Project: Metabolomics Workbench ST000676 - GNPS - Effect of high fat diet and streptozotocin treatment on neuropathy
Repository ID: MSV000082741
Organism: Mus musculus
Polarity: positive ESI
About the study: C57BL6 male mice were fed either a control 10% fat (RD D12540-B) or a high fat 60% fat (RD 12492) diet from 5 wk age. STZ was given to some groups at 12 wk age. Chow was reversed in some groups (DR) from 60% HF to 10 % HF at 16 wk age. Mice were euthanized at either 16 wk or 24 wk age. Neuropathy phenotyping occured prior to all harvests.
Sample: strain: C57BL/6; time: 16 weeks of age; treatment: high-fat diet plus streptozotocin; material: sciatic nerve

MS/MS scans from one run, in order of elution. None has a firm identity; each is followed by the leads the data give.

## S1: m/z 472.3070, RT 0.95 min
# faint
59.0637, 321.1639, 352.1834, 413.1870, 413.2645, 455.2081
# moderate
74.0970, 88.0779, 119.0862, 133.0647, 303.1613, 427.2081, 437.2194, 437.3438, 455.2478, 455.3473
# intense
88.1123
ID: Formula candidates: C28H42NO5+ (score 0.15, explains 37%). By mass alone: 119.0862 C9H11+, 88.1123 C5H14N+, 74.0970 C4H12N+.

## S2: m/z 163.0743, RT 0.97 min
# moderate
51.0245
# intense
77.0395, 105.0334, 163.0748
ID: Likely formula C10H10O2 ([M+H]+, ion C10H11O2+). This scan alone may not settle the call.
Candidates for C10H10O2 [M+H]+, with the chance of each: [6-(2-methoxyethenyl)cyclohexa-2,4-dien-1-ylidene]methanone, COC=CC1C=CC=CC1=C=O, p=0.10; 1-(7-methoxycyclohepta-1,3,4,6-tetraen-1-yl)ethanone, COC1=CC=C=CC=C1C(C)=O, p=0.09; Benzoylacetone, CC(=O)CC(=O)c1ccccc1, p=0.07; cyclopropyl benzoate, O=C(OC1CC1)c1ccccc1, p=0.03; other, p=0.71

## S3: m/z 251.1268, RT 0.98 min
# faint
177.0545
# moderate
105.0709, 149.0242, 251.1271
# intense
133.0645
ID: Likely formula C14H18O4 ([M+H]+, ion C14H19O4+). This scan alone may not settle the call.
Candidates for C14H18O4 [M+H]+, with the chance of each: 2-methylpropanoyloxymethyl 4-ethylbenzoate, CCc1ccc(C(=O)OCOC(=O)C(C)C)cc1, p=0.11; other, p=0.89

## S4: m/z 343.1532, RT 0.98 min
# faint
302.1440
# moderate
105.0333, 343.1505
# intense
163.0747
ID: Fragment formulas: 163.0747 C10H11O2+, 105.0333 C7H5O+. Tentatively Di(propylene glycol) dibenzoate, CC(COCC(C)OC(=O)c1ccccc1)OC(=O)c1ccccc1 (C20H22O5, [M+H]+). Likely class: Benzene and substituted derivatives.
Candidates for C20H22O5 [M+H]+, with the chance of each: Di(propylene glycol) dibenzoate, CC(COCC(C)OC(=O)c1ccccc1)OC(=O)c1ccccc1, p=0.69; 2-(2-benzoyloxypropoxy)propyl benzoate, CC(COC(=O)c1ccccc1)OCC(C)OC(=O)c1ccccc1, p=0.09; 3-(3-benzoyloxypropoxy)propyl benzoate, O=C(OCCCOCCCOC(=O)c1ccccc1)c1ccccc1, p=0.08; 2-(1-benzoyloxypropan-2-yloxy)propyl benzoate, CC(COC(=O)c1ccccc1)OC(C)COC(=O)c1ccccc1, p=0.08; other, p=0.06

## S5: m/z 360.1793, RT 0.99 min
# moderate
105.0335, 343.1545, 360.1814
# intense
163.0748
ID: [M+NH4]+ of C20H22O5; a weak lead is Di(propylene glycol) dibenzoate, CC(COCC(C)OC(=O)c1ccccc1)OC(=O)c1ccccc1 or something close to it.
Candidates for C20H22O5 [M+NH4]+, with the chance of each: Di(propylene glycol) dibenzoate, CC(COCC(C)OC(=O)c1ccccc1)OC(=O)c1ccccc1, p=0.40; 3-(3-benzoyloxypropoxy)propyl benzoate, O=C(OCCCOCCCOC(=O)c1ccccc1)c1ccccc1, p=0.08; 2-(2-benzoyloxypropoxy)propyl benzoate, CC(COC(=O)c1ccccc1)OCC(C)OC(=O)c1ccccc1, p=0.04; 2-(1-benzoyloxypropan-2-yloxy)propyl benzoate, CC(COC(=O)c1ccccc1)OC(C)COC(=O)c1ccccc1, p=0.03; other, p=0.45

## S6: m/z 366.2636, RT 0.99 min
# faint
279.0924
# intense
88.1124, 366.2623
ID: Tentative composition C21H36NO4+.

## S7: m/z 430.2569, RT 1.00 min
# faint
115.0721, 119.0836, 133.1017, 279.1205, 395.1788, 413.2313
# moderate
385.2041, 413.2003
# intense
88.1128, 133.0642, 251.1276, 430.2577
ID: Formula candidates: C25H36NO5+ (score 0.20, explains 55%). By mass alone: 88.1128 C5H14N+.

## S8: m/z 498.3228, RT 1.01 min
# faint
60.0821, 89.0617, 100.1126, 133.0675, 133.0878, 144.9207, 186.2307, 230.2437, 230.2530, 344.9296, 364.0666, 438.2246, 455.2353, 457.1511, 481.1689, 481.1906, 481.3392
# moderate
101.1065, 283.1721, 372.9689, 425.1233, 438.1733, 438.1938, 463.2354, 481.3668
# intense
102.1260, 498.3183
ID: By mass alone: 101.1065 C5H13N2+, 100.1126 C6H14N+.

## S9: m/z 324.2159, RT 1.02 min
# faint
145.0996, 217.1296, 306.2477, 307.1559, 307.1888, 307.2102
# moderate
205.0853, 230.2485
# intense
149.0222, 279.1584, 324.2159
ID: Composition C18H30NO4+; not identified further. This scan alone may not settle the call.

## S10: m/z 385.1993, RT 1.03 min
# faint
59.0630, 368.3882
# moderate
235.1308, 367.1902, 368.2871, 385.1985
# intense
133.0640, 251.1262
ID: Formula candidates: C21H30NaO5+ (score 0.12, explains 59%).

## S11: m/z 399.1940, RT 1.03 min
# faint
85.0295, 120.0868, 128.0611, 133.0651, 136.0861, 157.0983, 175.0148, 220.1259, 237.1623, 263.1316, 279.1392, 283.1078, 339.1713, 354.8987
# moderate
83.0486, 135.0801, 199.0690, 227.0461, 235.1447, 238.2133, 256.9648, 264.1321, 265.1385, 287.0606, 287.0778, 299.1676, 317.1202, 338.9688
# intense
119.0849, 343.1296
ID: Losses from the precursor: C4H8 to 343.1296. By mass alone: 119.0849 C9H11+.

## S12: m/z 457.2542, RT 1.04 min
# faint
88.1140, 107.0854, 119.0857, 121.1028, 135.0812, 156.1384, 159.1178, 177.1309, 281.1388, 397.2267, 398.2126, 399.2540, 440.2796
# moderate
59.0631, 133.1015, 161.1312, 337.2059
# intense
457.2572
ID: By mass alone: 156.1384 C9H18NO+, 133.1015 C10H13+, 119.0857 C9H11+.

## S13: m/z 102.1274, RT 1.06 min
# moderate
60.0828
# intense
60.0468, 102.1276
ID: Tentative composition C6H16N+.

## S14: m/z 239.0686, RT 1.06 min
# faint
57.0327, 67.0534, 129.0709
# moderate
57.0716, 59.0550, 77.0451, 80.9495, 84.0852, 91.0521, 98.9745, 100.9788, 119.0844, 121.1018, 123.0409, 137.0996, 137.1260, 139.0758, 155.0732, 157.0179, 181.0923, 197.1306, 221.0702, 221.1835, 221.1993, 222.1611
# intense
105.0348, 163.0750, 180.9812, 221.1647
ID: By mass alone: 139.0758 C8H11O2+.

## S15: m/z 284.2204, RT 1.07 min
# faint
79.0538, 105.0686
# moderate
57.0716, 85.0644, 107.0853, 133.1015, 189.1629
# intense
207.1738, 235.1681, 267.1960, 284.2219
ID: Tentatively Juvabione, COC(=O)C1=CCC(C(C)CC(=O)CC(C)C)CC1 (C16H26O3, [M+NH4]+).
Candidates for C16H26O3 [M+NH4]+, with the chance of each: Juvabione, COC(=O)C1=CCC(C(C)CC(=O)CC(C)C)CC1, p=0.51; other, p=0.49

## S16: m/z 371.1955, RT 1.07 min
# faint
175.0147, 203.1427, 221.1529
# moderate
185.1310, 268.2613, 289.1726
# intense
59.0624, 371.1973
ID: Tentative composition C21H27N2O4+. Another ion of the same compound would help confirm this.
